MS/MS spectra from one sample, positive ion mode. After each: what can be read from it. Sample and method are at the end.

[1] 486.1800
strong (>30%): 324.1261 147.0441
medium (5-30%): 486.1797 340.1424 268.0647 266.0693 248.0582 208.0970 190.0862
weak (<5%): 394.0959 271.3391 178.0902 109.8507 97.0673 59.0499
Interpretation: Tentative formulas, best first: C22H32NO9S+ 0.77. Assuming C22H32NO9S+: main product ions: 324.1261 C16H22NO4S+, 268.0647 C12H14NO4S+, 266.0693 C9H16NO6S+, 208.0970 C11H14NO3+, 190.0862 C11H12NO2+, 147.0441 C9H7O2+. Mass differences fit C6H10O5 to 324.1261. Eluted at 370 s.

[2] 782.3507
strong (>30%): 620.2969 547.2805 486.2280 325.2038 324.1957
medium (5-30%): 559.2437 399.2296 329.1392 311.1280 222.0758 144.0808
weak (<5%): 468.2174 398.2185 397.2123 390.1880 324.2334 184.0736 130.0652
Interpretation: Mass differences fit C6H10O5 to 620.2969. Low-mass fragments fit 144.0808 C10H10N+. Eluted at 330 s.

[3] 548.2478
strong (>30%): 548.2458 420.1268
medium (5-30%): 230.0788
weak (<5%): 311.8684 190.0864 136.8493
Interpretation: Tentative formulas, best first: C26H39NNaO10+ 0.14. Eluted at 404 s.

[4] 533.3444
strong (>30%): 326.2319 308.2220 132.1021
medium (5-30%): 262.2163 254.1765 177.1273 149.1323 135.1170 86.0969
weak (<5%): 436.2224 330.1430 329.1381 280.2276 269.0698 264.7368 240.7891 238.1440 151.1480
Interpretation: Tentative formulas, best first: C26H49N2O9+ 0.14. Low-mass fragments fit 149.1323 C11H17+, 132.1021 C6H14NO2+, 86.0969 C5H12N+. Commonly read as 86.0969 (leucine or isoleucine immonium), though other structures fit. Eluted at 336 s.

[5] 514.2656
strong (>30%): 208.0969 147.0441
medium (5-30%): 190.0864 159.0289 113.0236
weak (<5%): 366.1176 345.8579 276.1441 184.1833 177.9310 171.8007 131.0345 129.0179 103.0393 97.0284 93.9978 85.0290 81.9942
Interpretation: Tentative formulas, best first: C25H40NO10+ 0.79. If right, neutral C25H36O10, [M+NH4]+. Assuming C25H40NO10+: assigned ions: 208.0969 C11H14NO3+, 190.0864 C11H12NO2+, 147.0441 C9H7O2+. Eluted at 373 s.

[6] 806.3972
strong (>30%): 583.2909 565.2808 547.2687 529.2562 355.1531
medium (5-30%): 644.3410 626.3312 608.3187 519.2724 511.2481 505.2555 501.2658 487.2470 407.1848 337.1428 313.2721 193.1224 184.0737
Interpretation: No annotation. Eluted at 378 s.

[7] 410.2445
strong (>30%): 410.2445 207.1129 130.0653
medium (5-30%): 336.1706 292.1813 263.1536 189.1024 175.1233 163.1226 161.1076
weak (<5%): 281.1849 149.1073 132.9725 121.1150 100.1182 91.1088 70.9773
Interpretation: Assigned ions: 336.1706 C20H22N3O2+, 207.1129 C11H15N2O2+, 163.1226 C10H15N2+, 130.0653 C9H8N+. Likely formula C24H31N3O3 ([M+H]+, ion C24H32N3O3+). Eluted at 399 s.

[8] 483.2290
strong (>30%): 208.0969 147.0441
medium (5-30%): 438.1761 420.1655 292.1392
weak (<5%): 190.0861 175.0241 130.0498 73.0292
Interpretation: Best ion formula, uncertain: C30H31N2O4+. Another ion of the same compound would help confirm this. Eluted at 341 s.

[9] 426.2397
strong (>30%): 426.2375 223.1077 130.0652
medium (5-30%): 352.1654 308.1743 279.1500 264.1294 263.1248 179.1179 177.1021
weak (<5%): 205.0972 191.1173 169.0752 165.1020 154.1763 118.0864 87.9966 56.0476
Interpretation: Fragment formulas: 352.1654 C20H22N3O3+, 279.1500 C18H19N2O+, 223.1077 C11H15N2O3+, 179.1179 C10H15N2O+, 177.1021 C10H13N2O+, 130.0652 C9H8N+. Likely formula C24H31N3O4 ([M+H]+, ion C24H32N3O4+). Eluted at 334 s.

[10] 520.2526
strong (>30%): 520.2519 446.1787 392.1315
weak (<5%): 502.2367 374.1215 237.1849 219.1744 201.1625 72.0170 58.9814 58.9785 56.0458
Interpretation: Tentative formulas, best first: C25H39NNaO9+ 0.54. If right, neutral C25H39NO9, [M+Na]+. Assuming C25H39NNaO9+: fragment formulas: 446.1787 C21H29NNaO8+, 392.1315 C17H23NNaO8+, 237.1849 C15H25O2+. Eluted at 379 s.

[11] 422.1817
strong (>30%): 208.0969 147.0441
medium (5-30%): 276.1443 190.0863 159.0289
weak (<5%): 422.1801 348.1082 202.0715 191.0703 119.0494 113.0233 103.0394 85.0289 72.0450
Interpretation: Tentative formulas, best first: C21H28NO8+ 0.84. If right, neutral C21H24O8, [M+NH4]+. Eluted at 367 s.

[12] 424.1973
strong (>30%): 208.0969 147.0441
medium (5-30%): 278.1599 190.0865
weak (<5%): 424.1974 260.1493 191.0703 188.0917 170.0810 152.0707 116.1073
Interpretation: Best ion formula, uncertain: C21H30NO8+. Another ion of the same compound would help confirm this. Eluted at 367 s.

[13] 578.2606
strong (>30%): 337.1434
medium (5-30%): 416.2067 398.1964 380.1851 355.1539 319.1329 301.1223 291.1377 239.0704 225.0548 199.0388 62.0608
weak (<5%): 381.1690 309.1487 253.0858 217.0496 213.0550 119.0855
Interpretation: Peaks explained: 398.1964 C23H28NO5+, 355.1539 C21H23O5+, 337.1434 C21H21O4+. Best ion formula, uncertain: C29H40NO11+. Eluted at 405 s.

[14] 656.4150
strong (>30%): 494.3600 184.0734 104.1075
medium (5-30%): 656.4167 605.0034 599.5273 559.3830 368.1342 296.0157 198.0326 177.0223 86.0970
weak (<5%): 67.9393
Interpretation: Low-mass fragments fit 104.1075 C5H14NO+, 86.0970 C5H12N+. Commonly read as 104.1075 (choline), though other structures fit. Eluted at 360 s.

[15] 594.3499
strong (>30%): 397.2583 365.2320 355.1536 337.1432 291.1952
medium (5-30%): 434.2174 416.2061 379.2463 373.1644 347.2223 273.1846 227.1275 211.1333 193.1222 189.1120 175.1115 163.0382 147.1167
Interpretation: Low-mass fragments fit 147.1167 C11H15+. Eluted at 357 s.

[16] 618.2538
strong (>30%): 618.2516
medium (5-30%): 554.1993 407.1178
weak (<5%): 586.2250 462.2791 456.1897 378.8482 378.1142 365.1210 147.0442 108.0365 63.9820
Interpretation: Likely formula C29H41NO12 ([M+Na]+, ion C29H41NNaO12+). Another ion of the same compound would help confirm this. Eluted at 355 s.

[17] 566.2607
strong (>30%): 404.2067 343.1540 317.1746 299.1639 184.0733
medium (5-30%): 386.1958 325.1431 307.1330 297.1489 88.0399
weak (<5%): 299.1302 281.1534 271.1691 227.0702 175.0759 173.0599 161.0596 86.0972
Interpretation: Tentative formulas, best first: C28H40NO11+ 0.65. Mass differences fit C6H10O5 to 404.2067. Low-mass fragments fit 88.0399 C3H6NO2+. Eluted at 373 s.

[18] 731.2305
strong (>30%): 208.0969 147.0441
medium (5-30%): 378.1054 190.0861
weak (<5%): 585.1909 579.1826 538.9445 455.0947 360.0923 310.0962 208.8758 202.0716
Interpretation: Tentative formulas, best first: C34H39N2O16+ 0.11. Eluted at 330 s.

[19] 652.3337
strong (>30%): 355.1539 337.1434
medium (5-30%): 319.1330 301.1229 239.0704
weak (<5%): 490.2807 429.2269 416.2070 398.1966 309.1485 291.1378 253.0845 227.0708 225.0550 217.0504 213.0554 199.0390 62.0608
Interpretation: Tentative formulas, best first: C33H50NO12+ 0.67. If right, neutral C33H46O12, [M+NH4]+. Assuming C33H50NO12+: assigned ions: 355.1539 C21H23O5+, 337.1434 C21H21O4+, 319.1330 C21H19O3+. Eluted at 414 s.

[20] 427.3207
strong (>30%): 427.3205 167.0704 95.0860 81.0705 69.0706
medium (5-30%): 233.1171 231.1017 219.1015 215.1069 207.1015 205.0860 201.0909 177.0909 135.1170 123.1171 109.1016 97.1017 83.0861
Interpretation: Tentatively CC(C)=CCCC(C)=CCCC(C)=CCCC1(C)CCc2c(C)c(C)c(O)c(O)c2O1 or a related isomer (C28H42O3, [M+H]+). Class: Prenol lipids. Eluted at 460 s.

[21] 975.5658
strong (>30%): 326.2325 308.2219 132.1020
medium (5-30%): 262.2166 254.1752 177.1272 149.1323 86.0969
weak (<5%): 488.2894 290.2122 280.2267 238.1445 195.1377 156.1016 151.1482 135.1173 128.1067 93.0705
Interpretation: Best ion formula, uncertain: C48H83N2O18+. Another ion of the same compound would help confirm this. Eluted at 336 s.

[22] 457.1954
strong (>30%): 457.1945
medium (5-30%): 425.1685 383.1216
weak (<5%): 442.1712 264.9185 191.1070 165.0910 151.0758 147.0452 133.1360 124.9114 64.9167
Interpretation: Mass differences fit CH4O to 425.1685. Low-mass fragments fit 151.0758 C9H11O2+. Eluted at 327 s.

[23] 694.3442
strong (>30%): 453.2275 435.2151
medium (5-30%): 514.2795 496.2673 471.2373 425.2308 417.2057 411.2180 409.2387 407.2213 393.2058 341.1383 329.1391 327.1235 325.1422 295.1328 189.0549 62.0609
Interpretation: Likely formula C35H48O13 ([M+NH4]+, ion C35H52NO13+). Eluted at 345 s.

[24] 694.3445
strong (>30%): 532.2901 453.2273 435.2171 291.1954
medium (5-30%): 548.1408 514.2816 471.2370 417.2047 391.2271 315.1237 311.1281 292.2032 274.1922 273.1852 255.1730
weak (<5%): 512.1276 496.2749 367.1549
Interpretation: Best ion formula, uncertain: C35H52NO13+. Eluted at 376 s.

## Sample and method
Organism: Pachystachys lutea
Mass spectrometer: Orbitrap Fusion
Setting: botanical garden, adult live plants
Material: leaf
Study: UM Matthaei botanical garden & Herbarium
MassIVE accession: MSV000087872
